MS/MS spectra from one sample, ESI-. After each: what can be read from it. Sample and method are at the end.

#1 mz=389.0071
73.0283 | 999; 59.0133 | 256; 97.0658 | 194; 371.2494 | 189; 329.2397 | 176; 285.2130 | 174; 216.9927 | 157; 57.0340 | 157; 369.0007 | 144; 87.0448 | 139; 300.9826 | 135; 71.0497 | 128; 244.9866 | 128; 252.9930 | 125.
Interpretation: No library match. No confident formula. The spectrum may be mixed. Retention time: 346 s. Collision energy 40.

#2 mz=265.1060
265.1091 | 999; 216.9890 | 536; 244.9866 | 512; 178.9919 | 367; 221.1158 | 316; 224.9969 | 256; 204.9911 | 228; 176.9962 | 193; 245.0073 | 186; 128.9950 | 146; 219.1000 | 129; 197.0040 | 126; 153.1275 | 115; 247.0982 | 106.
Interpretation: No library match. No confident formula. The spectrum may be mixed. Retention time: 347 s. Collision energy 40.

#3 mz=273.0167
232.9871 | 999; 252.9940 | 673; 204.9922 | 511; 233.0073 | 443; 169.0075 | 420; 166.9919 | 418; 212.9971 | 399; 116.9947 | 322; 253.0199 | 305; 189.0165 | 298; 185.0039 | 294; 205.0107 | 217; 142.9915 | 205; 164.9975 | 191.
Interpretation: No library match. No confident formula. The spectrum may be mixed. Retention time: 353 s. Collision energy 40.

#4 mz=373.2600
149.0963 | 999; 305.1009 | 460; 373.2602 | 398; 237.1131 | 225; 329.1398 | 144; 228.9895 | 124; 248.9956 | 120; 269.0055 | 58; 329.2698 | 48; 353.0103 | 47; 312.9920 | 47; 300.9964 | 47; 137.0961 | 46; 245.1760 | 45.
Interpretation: Best ion formula, uncertain: C20H37O6-. This scan alone may not settle the call. The spectrum may be mixed. Retention time: 347 s. Collision energy 40.

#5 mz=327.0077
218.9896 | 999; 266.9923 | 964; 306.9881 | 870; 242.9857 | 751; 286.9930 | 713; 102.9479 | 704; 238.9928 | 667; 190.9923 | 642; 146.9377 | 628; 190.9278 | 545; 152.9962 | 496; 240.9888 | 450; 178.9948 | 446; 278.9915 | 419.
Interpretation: Reads as metal adduct ion. The spectrum may be mixed. Retention time: 349 s. Collision energy 40.

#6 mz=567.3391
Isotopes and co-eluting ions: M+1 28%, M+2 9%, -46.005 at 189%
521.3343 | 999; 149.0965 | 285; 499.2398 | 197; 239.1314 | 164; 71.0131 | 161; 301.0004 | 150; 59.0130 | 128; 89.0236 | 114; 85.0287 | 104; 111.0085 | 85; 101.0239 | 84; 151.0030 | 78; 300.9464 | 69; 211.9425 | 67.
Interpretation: Best ion formula, uncertain: C27H51O12-. Retention time: 349 s. Collision energy 40.

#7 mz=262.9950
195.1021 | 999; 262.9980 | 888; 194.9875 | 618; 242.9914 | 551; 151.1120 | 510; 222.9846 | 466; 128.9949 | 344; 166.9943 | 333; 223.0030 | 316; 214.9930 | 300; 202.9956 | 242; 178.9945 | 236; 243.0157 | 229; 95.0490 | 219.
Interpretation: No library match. No confident formula. The spectrum may be mixed. Retention time: 346 s. Collision energy 40.

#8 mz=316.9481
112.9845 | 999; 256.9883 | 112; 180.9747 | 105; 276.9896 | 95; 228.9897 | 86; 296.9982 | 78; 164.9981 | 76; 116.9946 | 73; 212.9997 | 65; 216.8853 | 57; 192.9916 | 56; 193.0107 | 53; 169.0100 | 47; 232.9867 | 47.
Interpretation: Likely salt cluster ion: C5HO6F6Na2-. This scan alone may not settle the call. The spectrum may be mixed. Retention time: 347 s. Collision energy 40.

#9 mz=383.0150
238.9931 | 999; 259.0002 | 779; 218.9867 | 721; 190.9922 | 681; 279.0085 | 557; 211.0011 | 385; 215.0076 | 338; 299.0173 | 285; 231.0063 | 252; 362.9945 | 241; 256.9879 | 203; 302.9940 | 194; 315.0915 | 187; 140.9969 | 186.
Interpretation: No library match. Formula candidates: C12H16ClN2O6S2- 0.14. The spectrum may be mixed. Retention time: 354 s. Collision energy 40.

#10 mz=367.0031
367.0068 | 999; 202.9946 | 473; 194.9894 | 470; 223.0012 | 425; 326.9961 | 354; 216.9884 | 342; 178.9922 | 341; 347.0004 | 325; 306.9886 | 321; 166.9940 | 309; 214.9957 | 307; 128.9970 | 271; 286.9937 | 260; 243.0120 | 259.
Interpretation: Reads as metal adduct ion. The spectrum may be mixed. Retention time: 352 s. Collision energy 40.

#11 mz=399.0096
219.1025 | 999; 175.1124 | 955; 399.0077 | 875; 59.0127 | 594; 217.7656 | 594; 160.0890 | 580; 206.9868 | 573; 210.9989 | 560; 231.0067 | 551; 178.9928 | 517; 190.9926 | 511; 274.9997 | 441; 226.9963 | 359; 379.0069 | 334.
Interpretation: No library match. No confident formula. The spectrum may be mixed. Retention time: 347 s. Collision energy 40.

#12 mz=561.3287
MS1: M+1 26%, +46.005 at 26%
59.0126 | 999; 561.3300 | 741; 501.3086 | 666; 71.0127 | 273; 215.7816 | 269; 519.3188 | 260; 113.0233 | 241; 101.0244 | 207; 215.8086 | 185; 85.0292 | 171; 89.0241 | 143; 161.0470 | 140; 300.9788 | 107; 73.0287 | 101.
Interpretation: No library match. No confident formula. Retention time: 352 s. Collision energy 40.

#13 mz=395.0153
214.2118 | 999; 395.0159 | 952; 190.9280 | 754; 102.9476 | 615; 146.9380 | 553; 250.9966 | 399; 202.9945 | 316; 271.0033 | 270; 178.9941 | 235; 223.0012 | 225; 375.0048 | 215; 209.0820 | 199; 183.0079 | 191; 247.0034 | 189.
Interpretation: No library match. No confident formula. The spectrum may be mixed. Retention time: 351 s. Collision energy 40.

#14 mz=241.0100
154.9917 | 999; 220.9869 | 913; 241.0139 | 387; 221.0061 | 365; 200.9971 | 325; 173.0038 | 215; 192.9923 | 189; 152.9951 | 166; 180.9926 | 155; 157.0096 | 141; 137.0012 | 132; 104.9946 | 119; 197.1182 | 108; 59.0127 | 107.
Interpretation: Best ion formula, uncertain: C6H4F7O2-. This spectrum alone may not be enough to confirm it. The spectrum may be mixed. Retention time: 347 s. Collision energy 40.

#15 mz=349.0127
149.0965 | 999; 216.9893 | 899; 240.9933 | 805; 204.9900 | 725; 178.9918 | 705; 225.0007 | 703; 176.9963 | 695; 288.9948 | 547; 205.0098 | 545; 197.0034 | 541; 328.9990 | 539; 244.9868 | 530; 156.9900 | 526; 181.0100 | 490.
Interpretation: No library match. No confident formula. The spectrum may be mixed. Retention time: 349 s. Collision energy 40.

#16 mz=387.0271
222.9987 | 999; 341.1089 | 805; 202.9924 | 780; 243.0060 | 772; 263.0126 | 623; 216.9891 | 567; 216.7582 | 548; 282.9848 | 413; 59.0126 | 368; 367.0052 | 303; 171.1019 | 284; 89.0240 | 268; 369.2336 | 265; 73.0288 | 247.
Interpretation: Reads as metal adduct ion. The spectrum may be mixed. Retention time: 352 s. Collision energy 40.

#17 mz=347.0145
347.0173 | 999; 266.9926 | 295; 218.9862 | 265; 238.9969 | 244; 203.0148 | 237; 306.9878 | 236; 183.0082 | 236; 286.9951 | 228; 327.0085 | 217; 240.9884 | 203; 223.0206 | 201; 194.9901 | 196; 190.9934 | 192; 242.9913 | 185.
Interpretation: Reads as metal adduct ion. This scan alone may not settle the call. The spectrum may be mixed. Retention time: 347 s. Collision energy 40.

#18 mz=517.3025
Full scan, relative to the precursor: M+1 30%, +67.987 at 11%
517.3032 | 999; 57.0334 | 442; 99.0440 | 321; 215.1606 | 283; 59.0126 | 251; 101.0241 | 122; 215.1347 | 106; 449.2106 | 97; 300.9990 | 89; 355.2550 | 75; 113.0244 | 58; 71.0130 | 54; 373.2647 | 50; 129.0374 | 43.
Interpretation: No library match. No confident formula. Retention time: 348 s. Collision energy 40.

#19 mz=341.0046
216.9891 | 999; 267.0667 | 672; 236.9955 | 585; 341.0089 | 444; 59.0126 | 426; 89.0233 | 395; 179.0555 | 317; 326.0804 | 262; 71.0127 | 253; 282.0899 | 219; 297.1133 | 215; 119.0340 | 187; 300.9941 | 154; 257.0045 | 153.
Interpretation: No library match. No confident formula. The spectrum may be mixed. Retention time: 347 s. Collision energy 40.

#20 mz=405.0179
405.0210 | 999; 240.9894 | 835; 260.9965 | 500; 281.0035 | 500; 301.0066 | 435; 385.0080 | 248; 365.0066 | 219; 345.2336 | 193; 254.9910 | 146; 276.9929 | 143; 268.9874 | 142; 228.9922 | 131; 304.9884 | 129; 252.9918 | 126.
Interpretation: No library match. No confident formula. The spectrum may be mixed. Retention time: 353 s. Collision energy 40.

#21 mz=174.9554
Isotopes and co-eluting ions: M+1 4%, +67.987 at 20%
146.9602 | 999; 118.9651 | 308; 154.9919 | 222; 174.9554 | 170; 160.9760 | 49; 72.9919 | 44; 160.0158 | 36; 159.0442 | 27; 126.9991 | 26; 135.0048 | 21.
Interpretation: Reads as inorganic or metal-containing ion. Retention time: 348 s. Collision energy 40.

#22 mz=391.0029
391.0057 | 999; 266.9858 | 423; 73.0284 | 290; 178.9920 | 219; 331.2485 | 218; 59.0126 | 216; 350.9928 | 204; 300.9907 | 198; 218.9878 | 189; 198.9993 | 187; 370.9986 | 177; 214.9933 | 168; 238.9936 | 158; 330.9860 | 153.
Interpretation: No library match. No confident formula. The spectrum may be mixed. Retention time: 350 s. Collision energy 40.

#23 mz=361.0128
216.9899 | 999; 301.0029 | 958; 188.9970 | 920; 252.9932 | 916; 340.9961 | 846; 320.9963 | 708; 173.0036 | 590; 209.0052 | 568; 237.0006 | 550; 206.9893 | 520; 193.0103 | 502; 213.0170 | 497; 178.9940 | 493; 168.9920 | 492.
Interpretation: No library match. No confident formula. The spectrum may be mixed. Retention time: 347 s. Collision energy 40.

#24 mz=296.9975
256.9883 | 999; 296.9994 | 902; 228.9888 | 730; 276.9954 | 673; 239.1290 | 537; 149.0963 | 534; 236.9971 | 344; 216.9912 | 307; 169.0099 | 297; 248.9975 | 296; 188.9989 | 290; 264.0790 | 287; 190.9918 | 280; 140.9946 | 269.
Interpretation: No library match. No confident formula. The spectrum may be mixed. Retention time: 349 s. Collision energy 40.

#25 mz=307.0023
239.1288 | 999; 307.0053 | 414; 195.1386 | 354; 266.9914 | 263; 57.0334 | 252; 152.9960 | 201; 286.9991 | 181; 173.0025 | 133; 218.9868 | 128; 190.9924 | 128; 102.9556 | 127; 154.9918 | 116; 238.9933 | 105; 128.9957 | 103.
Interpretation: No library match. No confident formula. The spectrum may be mixed. Retention time: 352 s. Collision energy 40.

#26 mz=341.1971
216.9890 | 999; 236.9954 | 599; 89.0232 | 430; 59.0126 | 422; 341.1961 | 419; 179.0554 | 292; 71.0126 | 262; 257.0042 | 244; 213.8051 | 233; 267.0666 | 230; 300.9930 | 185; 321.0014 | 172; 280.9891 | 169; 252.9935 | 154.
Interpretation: Best ion formula, uncertain: C18H29O6-. This ion alone may not settle the call. The spectrum may be mixed. Retention time: 349 s. Collision energy 40.

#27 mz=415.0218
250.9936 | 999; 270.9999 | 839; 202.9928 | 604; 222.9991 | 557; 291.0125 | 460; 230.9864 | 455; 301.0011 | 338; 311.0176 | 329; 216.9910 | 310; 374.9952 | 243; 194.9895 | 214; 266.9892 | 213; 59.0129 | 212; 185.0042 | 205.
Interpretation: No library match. Formula candidates: C16H10F3N2O6S- 0.36; C11H16N2O11PS- 0.14. The spectrum may be mixed. Retention time: 351 s. Collision energy 40.

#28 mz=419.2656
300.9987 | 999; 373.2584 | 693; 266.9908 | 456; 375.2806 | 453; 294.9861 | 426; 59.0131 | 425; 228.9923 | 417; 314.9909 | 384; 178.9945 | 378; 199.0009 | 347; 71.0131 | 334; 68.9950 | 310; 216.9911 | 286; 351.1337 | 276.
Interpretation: Best ion formula, uncertain: C21H39O8-. This ion alone may not settle the call. Some main peaks are unassigned, so the spectrum may be mixed. The spectrum may be mixed. Retention time: 347 s. Collision energy 40.

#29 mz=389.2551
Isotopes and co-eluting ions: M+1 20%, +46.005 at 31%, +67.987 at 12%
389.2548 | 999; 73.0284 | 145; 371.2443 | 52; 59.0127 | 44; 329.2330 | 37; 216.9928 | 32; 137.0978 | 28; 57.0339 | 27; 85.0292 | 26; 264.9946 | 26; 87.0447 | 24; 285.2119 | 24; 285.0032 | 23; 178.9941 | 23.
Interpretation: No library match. No confident formula. Retention time: 347 s. Collision energy 40.

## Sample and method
Source: Triticum aestivum
Acquired on: Thermo Q Exactive HF-X Orbitrap
Strain: Zhengmai 7698
Extract: 80% methanol
Method: negative polarity, C18
Material: grain
Run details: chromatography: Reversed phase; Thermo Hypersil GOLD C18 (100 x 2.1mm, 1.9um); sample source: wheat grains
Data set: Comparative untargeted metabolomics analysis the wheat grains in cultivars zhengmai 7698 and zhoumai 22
